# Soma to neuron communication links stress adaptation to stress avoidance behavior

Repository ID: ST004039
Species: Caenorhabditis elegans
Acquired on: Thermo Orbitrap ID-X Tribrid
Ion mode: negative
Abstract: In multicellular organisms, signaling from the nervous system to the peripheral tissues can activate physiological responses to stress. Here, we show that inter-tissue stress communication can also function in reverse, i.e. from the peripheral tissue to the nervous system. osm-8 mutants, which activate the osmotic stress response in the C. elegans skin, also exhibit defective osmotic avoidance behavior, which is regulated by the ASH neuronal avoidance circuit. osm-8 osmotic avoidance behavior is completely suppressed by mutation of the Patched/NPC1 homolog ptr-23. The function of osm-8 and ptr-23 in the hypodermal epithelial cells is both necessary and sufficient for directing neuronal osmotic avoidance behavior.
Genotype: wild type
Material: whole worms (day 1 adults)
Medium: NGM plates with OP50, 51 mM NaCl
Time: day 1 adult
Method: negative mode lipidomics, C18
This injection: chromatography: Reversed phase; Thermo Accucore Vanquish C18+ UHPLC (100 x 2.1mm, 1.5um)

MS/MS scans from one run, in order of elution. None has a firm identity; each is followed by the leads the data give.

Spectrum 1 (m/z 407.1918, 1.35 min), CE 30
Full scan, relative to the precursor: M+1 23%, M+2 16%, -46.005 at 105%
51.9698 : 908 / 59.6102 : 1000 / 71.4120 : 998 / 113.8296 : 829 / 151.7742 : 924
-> The ion is C18H31O10-. This scan alone may not settle the call. Much of the strong signal is not assigned to this ion.

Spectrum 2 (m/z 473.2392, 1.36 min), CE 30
59.0138 : 1000 C2H3O2-
-> Ion formula probably C23H37O10-. The spectrum may be mixed.

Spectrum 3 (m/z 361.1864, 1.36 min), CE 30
55.2971 : 103 / 56.1803 : 125 / 59.0138 : 1000 C2H3O2- / 61.4772 : 97 / 160.9817 : 94 / 205.6023 : 118
-> The ion is C17H29O8-. This scan alone may not settle the call. The spectrum may be mixed.

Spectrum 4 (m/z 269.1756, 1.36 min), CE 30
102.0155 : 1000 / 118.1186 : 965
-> Ion formula probably C15H25O4-. This scan alone may not settle the call. The spectrum may be mixed.

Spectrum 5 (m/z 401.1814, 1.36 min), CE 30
59.0138 : 1000 C2H3O2- / 205.3384 : 188 / 230.7286 : 214
-> The ion is C19H29O9-. This scan alone may not settle the call. The spectrum may be mixed.

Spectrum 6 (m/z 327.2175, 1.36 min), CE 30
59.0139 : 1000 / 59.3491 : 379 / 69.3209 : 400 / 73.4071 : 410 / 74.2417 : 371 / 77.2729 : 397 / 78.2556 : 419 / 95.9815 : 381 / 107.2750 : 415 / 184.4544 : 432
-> Ion formula probably C18H31O5-. This scan alone may not settle the call. Much of the strong signal is not assigned to this ion. The spectrum may be mixed.

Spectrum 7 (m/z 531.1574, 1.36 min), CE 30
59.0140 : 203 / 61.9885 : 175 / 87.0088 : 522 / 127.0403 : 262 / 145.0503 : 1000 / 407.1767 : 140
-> Formula: undetermined. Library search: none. The spectrum may be mixed.

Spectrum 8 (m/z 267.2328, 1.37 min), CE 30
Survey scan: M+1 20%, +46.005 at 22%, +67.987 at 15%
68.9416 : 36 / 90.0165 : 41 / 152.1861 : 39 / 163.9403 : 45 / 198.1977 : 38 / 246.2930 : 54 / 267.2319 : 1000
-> The ion is C17H31O2-. This scan alone may not settle the call.

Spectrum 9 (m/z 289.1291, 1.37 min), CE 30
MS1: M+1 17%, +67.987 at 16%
50.9466 : 130 / 59.0137 : 1000 C2H3O2- / 113.0615 : 161 C6H9O2- / 144.8997 : 143 / 155.0962 : 140 / 181.0027 : 140 / 265.9810 : 126 / 289.1304 : 253 precursor
-> The ion is C13H21O7-. This scan alone may not settle the call.

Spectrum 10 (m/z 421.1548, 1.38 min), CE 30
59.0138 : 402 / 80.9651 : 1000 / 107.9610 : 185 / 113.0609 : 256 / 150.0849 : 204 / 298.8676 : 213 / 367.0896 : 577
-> Formula: undetermined. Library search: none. The spectrum may be mixed.

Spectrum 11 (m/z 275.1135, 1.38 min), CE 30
59.0139 : 1000 C2H3O2- / 143.0722 : 632 C7H11O3- / 159.0667 : 334 C7H11O4-
-> C12H19O7-; most likely C12H20O7 as [M-H]-. No structure assigned. The spectrum may be mixed.

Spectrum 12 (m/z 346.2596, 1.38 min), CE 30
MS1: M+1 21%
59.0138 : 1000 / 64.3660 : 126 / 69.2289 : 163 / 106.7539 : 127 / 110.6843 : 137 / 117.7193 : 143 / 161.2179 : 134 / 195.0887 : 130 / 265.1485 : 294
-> The ion is C18H36NO5-. Much of the strong signal is not assigned to this ion.

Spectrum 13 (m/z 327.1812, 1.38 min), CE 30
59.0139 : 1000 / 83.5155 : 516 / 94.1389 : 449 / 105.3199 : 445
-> The ion is C17H27O6-. This scan alone may not settle the call. The spectrum may be mixed.

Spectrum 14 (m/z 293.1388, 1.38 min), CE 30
59.0138 : 1000 C2H3O2- / 233.1034 : 814 / 293.1394 : 51 precursor
-> Ion formula probably C16H21O5-. The spectrum may be mixed.

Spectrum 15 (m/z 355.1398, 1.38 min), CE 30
121.0289 : 1000 C7H5O2- / 213.8042 : 163
-> Ion formula probably C17H23O8-. This scan alone may not settle the call. The spectrum may be mixed.
